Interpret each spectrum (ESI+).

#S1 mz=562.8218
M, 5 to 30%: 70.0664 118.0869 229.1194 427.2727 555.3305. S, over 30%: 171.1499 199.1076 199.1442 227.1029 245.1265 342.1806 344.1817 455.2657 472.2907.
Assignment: Low-mass fragments fit 171.1499 C9H19N2O+, 118.0869 C5H12NO2+. Observed at 3.4 min.

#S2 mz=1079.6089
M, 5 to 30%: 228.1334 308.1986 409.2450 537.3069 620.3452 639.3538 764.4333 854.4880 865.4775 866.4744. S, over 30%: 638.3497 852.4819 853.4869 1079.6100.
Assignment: Tentatively CCC(C)C(NC(=O)C(N)CC(N)=O)C(=O)N1CCCC1C(=O)N1CCCC1C(=O)NC(CC(C)C)C(=O)NC(C(=O)NC(CCC(N)=O)C(=O)NC(C(=O)N1CCCC1C(=O)NC(C(=O)O)C(C)C)C(C)O)C(C)O or a related isomer (C49H82N12O15, [M+H]+). Likely class: Polypeptides. Confidence 0.51. Observed at 3.1 min.
Structure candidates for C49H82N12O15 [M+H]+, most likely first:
  CCC(C)C(NC(=O)C(N)CC(N)=O)C(=O)N1CCCC1C(=O)N1CCCC1C(=O)NC(CC(C)C)C(=O)NC(C(=O)NC(CCC(N)=O)C(=O)NC(C(=O)N1CCCC1C(=O)NC(C(=O)O)C(C)C)C(C)O)C(C)O 0.23
  not listed 0.77
Annotated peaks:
  308.1986: C16H26N3O3+
  866.4744: C38H64N11O12+
  1079.6100: precursor

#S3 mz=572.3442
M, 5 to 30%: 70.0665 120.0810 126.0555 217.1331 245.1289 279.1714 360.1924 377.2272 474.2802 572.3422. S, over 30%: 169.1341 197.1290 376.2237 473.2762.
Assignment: Tentatively CC(C)CC(NC(=O)C(Cc1ccccc1)NC(=O)C1CCCN1C(=O)C1CCCN1C(=O)C(N)C(C)C)C(=O)O or a related isomer (C30H45N5O6, [M+H]+). Likely class: Polypeptides. Confidence 0.61. Observed at 3.3 min.
Structure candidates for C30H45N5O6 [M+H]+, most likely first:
  CC(C)CC(NC(=O)C(Cc1ccccc1)NC(=O)C1CCCN1C(=O)C1CCCN1C(=O)C(N)C(C)C)C(=O)O 0.61
  not listed 0.39
Annotated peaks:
  120.0810: C8H10N+
  126.0555: C6H8NO2+
  169.1341: C9H17N2O+
  197.1290: C10H17N2O2+
  217.1331: C11H15N5+•
  245.1289: C14H17N2O2+
  279.1714: C15H23N2O3+
  360.1924: C19H26N3O4+
  376.2237: C20H30N3O4+
  473.2762: C25H37N4O5+
  572.3422: precursor

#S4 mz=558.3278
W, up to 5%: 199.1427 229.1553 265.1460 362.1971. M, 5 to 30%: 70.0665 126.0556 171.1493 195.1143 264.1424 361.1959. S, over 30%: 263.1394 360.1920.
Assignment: [M+H]+ of C29H43N5O6; probably CC(C)C(N)C(=O)NC(C(=O)N1CCCC1C(=O)N1CCCC1C(=O)NC(Cc1ccccc1)C(=O)O)C(C)C or a near isomer. Likely class: Polypeptides. Confidence 0.78. Observed at 3.1 min.
Structure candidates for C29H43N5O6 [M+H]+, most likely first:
  CC(C)C(N)C(=O)NC(C(=O)N1CCCC1C(=O)N1CCCC1C(=O)NC(Cc1ccccc1)C(=O)O)C(C)C 0.78
  not listed 0.22
Annotated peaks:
  126.0556: C6H8NO2+
  171.1493: C9H19N2O+
  195.1143: C10H15N2O2+
  229.1553: C11H21N2O3+
  263.1394: C14H19N2O3+
  360.1920: C19H26N3O4+

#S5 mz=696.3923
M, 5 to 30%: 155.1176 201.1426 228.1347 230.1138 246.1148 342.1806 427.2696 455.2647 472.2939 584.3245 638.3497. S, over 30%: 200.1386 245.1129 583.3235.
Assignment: Ion C32H54N7O10+, likely [M+H]+ of C32H53N7O10; structure open. A better scan would help confirm this. Confidence 0.73. Observed at 3.6 min.
Annotated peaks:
  155.1176: C8H15N2O+
  228.1347: C10H18N3O3+
  230.1138: C9H16N3O4+
  427.2696: C23H39O7+
  472.2939: C25H38N5O4+

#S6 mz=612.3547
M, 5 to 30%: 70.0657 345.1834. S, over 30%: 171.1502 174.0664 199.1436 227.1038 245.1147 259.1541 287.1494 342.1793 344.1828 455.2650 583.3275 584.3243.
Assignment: Neutral losses: C2H4 to 584.3243. Low-mass fragments fit 171.1502 C9H19N2O+, 70.0657 C4H8N+. Possible markers: 70.0657 (proline immonium). Observed at 3.5 min.

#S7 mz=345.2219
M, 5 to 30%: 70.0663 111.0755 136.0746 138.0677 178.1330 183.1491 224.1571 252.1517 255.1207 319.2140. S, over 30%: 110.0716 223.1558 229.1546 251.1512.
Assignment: Likely magnesium adduct ion: MgC13H34N2O5Na+. Confidence 0.51. Observed at 3.2 min.

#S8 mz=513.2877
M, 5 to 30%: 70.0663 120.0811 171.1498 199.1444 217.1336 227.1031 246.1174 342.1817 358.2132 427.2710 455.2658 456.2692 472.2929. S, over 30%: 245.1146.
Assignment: Low-mass fragments fit 171.1498 C9H19N2O+, 120.0811 C8H10N+. Possible markers: 120.0811 (phenylalanine immonium). Observed at 3.3 min.

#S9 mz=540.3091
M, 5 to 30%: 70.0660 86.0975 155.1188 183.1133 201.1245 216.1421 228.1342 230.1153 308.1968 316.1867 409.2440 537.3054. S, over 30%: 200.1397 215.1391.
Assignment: Low-mass fragments fit 155.1188 C8H15N2O+. Observed at 3.1 min.

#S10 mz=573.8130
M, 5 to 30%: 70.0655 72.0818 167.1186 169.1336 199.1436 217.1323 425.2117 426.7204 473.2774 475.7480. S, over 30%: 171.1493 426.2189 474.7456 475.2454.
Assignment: Low-mass fragments fit 167.1186 C9H15N2O+, 70.0655 C4H8N+. Possible markers: 70.0655 (proline immonium). Observed at 3.4 min.

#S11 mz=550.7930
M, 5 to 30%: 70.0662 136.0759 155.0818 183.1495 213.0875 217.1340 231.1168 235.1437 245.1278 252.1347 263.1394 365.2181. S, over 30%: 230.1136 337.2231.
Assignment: Low-mass fragments fit 155.0818 C7H11N2O2+, 136.0759 C8H10NO+. Possible markers: 136.0759 (tyrosine immonium). Observed at 3.3 min.

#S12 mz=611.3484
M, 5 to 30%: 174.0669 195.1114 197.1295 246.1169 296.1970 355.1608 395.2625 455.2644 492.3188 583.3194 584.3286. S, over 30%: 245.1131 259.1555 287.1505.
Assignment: Neutral losses: C2H4 to 583.3194. Observed at 3.5 min.

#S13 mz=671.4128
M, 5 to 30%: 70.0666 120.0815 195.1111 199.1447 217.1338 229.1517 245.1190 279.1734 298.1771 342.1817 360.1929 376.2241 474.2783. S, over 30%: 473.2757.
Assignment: Tentatively CC(C)CC(NC(=O)C(Cc1ccccc1)NC(=O)C1CCCN1C(=O)C1CCCN1C(=O)C(NC(=O)C(N)C(C)C)C(C)C)C(=O)O or a related isomer (C35H54N6O7, [M+H]+). Likely class: Polypeptides. Confidence 0.55. Observed at 3.5 min.
Structure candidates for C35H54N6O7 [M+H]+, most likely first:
  CC(C)CC(NC(=O)C(Cc1ccccc1)NC(=O)C1CCCN1C(=O)C1CCCN1C(=O)C(NC(=O)C(N)C(C)C)C(C)C)C(=O)O 0.55
  CCC(C)C(NC(=O)C(Cc1ccccc1)NC(=O)C1CCCN1C(=O)C1CCCN1C(=O)C(NC(=O)C(N)C(C)C)C(C)C)C(=O)O (in silico) 0.05
  not listed 0.40
Annotated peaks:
  120.0815: C8H10N+
  199.1447: C10H19N2O2+
  217.1338: C13H17N2O+
  298.1771: C14H24N3O4+
  342.1817: C19H24N3O3+
  360.1929: C19H26N3O4+
  376.2241: C20H30N3O4+
  473.2757: C25H37N4O5+

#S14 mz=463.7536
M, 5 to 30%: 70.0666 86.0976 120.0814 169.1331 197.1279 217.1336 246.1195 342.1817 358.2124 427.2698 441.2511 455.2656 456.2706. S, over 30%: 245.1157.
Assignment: Low-mass fragments fit 120.0814 C8H10N+. Possible markers: 120.0814 (phenylalanine immonium). Observed at 3.2 min.

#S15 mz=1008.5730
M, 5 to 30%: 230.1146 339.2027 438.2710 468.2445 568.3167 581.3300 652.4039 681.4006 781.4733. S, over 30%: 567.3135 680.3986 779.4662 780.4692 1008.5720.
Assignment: Tentatively CCC(C)C(NC(=O)C(CCC(=O)O)NC(=O)C(CC(C)C)NC(=O)C(CCC(N)=O)NC(=O)C1CCCN1C(=O)C(N)C(C)C)C(=O)NC(C(=O)N1CCCC1C(=O)NC(CC(N)=O)C(=O)O)C(C)C or a related isomer (C46H77N11O14, [M+H]+). Confidence 0.64. Observed at 3.1 min.
Structure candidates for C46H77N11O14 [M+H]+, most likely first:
  CCC(C)C(NC(=O)C(CCC(=O)O)NC(=O)C(CC(C)C)NC(=O)C(CCC(N)=O)NC(=O)C1CCCN1C(=O)C(N)C(C)C)C(=O)NC(C(=O)N1CCCC1C(=O)NC(CC(N)=O)C(=O)O)C(C)C 0.64
  not listed 0.36

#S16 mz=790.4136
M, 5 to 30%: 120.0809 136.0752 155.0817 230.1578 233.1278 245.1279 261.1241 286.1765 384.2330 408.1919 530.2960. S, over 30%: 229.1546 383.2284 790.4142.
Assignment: [M+H]+ of C41H55N7O9; probably CCC(C)C(NC(=O)C1CCCN1C(=O)CNC(=O)C1CCCN1C(=O)C(Cc1ccccc1)NC(=O)C1CCCN1C(=O)C(N)Cc1ccc(O)cc1)C(=O)O or a near isomer. Confidence 0.72. Observed at 3.3 min.
Structure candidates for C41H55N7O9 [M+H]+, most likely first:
  CCC(C)C(NC(=O)C1CCCN1C(=O)CNC(=O)C1CCCN1C(=O)C(Cc1ccccc1)NC(=O)C1CCCN1C(=O)C(N)Cc1ccc(O)cc1)C(=O)O 0.72
  not listed 0.28
Annotated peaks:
  120.0809: C8H10N+
  136.0752: C8H10NO+
  155.0817: C7H11N2O2+
  229.1546: C11H21N2O3+
  233.1278: C11H15N5O+•
  261.1241: C14H17N2O3+
  286.1765: C13H24N3O4+
  408.1919: C23H26N3O4+
  530.2960: C22H40N7O8+
  790.4142: precursor

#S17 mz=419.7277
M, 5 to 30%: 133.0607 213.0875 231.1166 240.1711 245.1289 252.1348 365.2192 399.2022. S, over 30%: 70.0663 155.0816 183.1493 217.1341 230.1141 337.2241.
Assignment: Low-mass fragments fit 155.0816 C7H11N2O2+. Observed at 3.0 min.

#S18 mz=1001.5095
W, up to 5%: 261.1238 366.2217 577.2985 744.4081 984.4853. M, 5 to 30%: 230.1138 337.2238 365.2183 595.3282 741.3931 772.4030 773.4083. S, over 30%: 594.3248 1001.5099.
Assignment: Tentatively CCC(C)C(NC(=O)C1CCCN1C(=O)CNC(=O)C1CCCN1C(=O)C(Cc1ccccc1)NC(=O)C1CCCN1C(=O)C(N)Cc1ccc(O)cc1)C(=O)N1CCCC1C(=O)NC(CC(N)=O)C(=O)O or a related isomer (C50H68N10O12, [M+H]+). Likely class: Carboxylic acids and derivatives. Confidence 0.51. Observed at 3.2 min.
Structure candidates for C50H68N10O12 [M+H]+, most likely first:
  CCC(C)C(NC(=O)C1CCCN1C(=O)CNC(=O)C1CCCN1C(=O)C(Cc1ccccc1)NC(=O)C1CCCN1C(=O)C(N)Cc1ccc(O)cc1)C(=O)N1CCCC1C(=O)NC(CC(N)=O)C(=O)O 0.38
  not listed 0.62
Annotated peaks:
  230.1138: C9H16N3O4+
  261.1238: C14H17N2O3+
  984.4853: C50H66N9O12+
  1001.5099: precursor

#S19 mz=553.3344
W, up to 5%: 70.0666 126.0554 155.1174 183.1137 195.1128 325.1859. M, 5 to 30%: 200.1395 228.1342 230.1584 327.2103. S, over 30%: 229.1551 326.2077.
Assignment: Tentatively CCC(C)C(NC(=O)C(N)CC(N)=O)C(=O)N1CCCC1C(=O)N1CCCC1C(=O)NC(CC(C)C)C(=O)O or a related isomer (C26H44N6O7, [M+H]+). Likely class: Polypeptides. Confidence 0.53. Observed at 3.0 min.
Structure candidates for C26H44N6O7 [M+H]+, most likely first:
  CCC(C)C(NC(=O)C(N)CC(N)=O)C(=O)N1CCCC1C(=O)N1CCCC1C(=O)NC(CC(C)C)C(=O)O 0.30
  CCC(C)C(NC(=O)C1CCCN1C(=O)C1CCCN1C(=O)C(NC(=O)C(N)CC(N)=O)C(C)CC)C(=O)O (in silico) 0.10
  not listed 0.60
Annotated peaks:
  183.1137: C9H15N2O2+
  200.1395: C9H18N3O2+
  228.1342: C10H18N3O3+
  229.1551: C11H21N2O3+
  326.2077: C16H28N3O4+

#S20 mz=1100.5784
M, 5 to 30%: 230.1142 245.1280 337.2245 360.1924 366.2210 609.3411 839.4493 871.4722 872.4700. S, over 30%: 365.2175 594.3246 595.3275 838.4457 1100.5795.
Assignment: Composition C55H78N11O13+; not identified further. Likely class: Carboxylic acids and derivatives. Confidence 0.98. Observed at 3.3 min.
Annotated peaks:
  230.1142: C9H16N3O4+
  337.2245: C17H29N4O3+
  360.1924: C19H26N3O4+
  1100.5795: precursor

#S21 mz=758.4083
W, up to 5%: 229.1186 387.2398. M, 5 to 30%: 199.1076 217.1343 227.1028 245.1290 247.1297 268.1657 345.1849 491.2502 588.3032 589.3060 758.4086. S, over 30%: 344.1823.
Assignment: Ion C37H56N7O10+, likely [M+H]+ of C37H55N7O10; structure open. Likely class: Carboxylic acids and derivatives. Confidence 0.88. Observed at 3.2 min.
Structure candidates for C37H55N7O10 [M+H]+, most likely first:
  CC(NC(=O)C(N)C(C)C)C(=O)N1CCCC1C(=O)NC(Cc1ccccc1)C(=O)N1CCCC1C(=O)NC(CCC(=O)O)C(=O)NC(C(=O)O)C(C)C (in silico) 0.22
  not listed 0.78
Annotated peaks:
  199.1076: C9H15N2O3+
  217.1343: C13H17N2O+
  227.1028: C10H15N2O4+
  229.1186: C10H17N2O4+
  245.1290: C14H17N2O2+
  247.1297: C10H19N2O5+
  268.1657: C13H22N3O3+
  344.1823: C15H26N3O6+
  588.3032: C29H42N5O8+
  758.4086: precursor

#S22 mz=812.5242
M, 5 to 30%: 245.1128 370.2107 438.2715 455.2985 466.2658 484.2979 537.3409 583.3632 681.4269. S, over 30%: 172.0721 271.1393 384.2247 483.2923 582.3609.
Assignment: Low-mass fragments fit 172.0721 C6H10N3O3+. Observed at 3.5 min.

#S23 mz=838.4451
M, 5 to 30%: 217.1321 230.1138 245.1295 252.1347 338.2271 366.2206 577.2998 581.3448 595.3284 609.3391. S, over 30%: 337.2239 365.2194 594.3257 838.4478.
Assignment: Tentatively CCC(C)C(NC(=O)C1CCCN1C(=O)CNC(=O)C1CCCN1C(=O)C(Cc1ccccc1)NC(=O)C1CCCN1)C(=O)N1CCCC1C(=O)NC(CC(N)=O)C(=O)O or a related isomer (C41H59N9O10, [M+H]+). Likely class: Peptidomimetics. Confidence 0.52. Observed at 3.1 min.
Structure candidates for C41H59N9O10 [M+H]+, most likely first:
  CCC(C)C(NC(=O)C1CCCN1C(=O)CNC(=O)C1CCCN1C(=O)C(Cc1ccccc1)NC(=O)C1CCCN1)C(=O)N1CCCC1C(=O)NC(CC(N)=O)C(=O)O 0.52
  CC(C)CC(NC(=O)C1CCCN1C(=O)CNC(=O)C1CCCN1C(=O)C(Cc1ccccc1)NC(=O)C1CCCN1)C(=O)N1CCCC1C(=O)NC(CC(N)=O)C(=O)O (in silico) 0.05
  not listed 0.43
Annotated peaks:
  230.1138: C9H16N3O4+
  245.1295: C14H17N2O2+
  252.1347: C12H18N3O3+
  577.2998: C27H41N6O8+
  594.3257: C27H44N7O8+
  838.4478: precursor

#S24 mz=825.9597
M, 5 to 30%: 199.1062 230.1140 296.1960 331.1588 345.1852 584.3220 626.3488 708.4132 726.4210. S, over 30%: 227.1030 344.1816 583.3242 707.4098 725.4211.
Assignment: Not annotated. Observed at 3.6 min.

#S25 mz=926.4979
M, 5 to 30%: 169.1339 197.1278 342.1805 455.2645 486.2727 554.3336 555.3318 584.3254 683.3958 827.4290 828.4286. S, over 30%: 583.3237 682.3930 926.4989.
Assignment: Tentatively CCC(C)C(NC(=O)C(Cc1ccccc1)NC(=O)C1CCCN1C(=O)C1CCCN1C(=O)C(N)C(C)C)C(=O)NC(CCC(N)=O)C(=O)N1CCCC1C(=O)NC(CCC(=O)O)C(=O)O or a related isomer (C45H67N9O12, [M+H]+). Confidence 0.50. Observed at 3.2 min.
Annotated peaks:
  169.1339: C9H17N2O+
  197.1278: C8H15N5O+•
  455.2645: C24H39O8+
  827.4290: C40H59N8O11+
  926.4989: precursor

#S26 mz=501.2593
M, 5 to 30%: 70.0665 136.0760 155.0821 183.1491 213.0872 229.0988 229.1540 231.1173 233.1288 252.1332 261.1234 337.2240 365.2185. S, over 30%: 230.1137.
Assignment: Low-mass fragments fit 155.0821 C7H11N2O2+, 136.0760 C8H10NO+. Possible markers: 136.0760 (tyrosine immonium). Observed at 3.2 min.

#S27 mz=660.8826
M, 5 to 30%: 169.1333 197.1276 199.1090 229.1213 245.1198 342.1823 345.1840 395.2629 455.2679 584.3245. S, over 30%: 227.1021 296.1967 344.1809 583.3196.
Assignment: Unknown. Observed at 3.6 min.

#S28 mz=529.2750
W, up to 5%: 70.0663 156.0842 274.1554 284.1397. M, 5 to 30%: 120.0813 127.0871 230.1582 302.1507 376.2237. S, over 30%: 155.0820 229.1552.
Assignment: Low-mass fragments fit 155.0820 C7H11N2O2+, 127.0871 C6H11N2O+, 120.0813 C8H10N+. Observed at 3.2 min.

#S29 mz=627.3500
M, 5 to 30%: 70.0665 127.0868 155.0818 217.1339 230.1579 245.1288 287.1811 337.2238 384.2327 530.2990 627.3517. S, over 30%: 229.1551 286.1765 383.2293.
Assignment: [M+H]+ of C32H46N6O7; probably Isoleucine, L-prolyl-phenylalanyl-prolylglycyl-prolyl-, CCC(C)C(NC(=O)C1CCCN1C(=O)CNC(=O)C1CCCN1C(=O)C(Cc1ccccc1)NC(=O)C1CCCN1)C(=O)O or a near isomer. Likely class: Polypeptides. Confidence 0.71. Observed at 3.1 min.
Structure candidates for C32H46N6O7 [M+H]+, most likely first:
  Isoleucine, L-prolyl-phenylalanyl-prolylglycyl-prolyl-, CCC(C)C(NC(=O)C1CCCN1C(=O)CNC(=O)C1CCCN1C(=O)C(Cc1ccccc1)NC(=O)C1CCCN1)C(=O)O 0.71
  CC(C)CC(NC(=O)C1CCCN1C(=O)CNC(=O)C1CCCN1C(=O)C(Cc1ccccc1)NC(=O)C1CCCN1)C(=O)O (in silico) 0.03
  not listed 0.26
Annotated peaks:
  127.0868: C6H11N2O+
  155.0818: C7H11N2O2+
  217.1339: C13H17N2O+
  229.1551: C11H21N2O3+
  245.1288: C14H17N2O2+
  286.1765: C13H24N3O4+
  383.2293: C18H31N4O5+
  530.2990: C27H40N5O6+
  627.3517: precursor

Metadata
Source: Escherichia coli
Acquired on: impact HD
Preparation in this study: Dried culture extracted with methanol-water (4:1); UltiMate 3000 UPLC, Kinetex C18 1.7 um 50x2.1 mm column, Bruker maXis Impact Q-TOF, ESI positive mode.
Study design: An Akkermansia muciniphila biosynthetic gene cluster cloned in a vector (pCap05) was expressed in E. coli BL21. Extracts of BL21 cultures carrying the vector are compared with other cultures, the native Akkermansia, and media blanks to find the cluster's products.
Sample: extract: methanol-water (4:1); strain: BL21
Dataset: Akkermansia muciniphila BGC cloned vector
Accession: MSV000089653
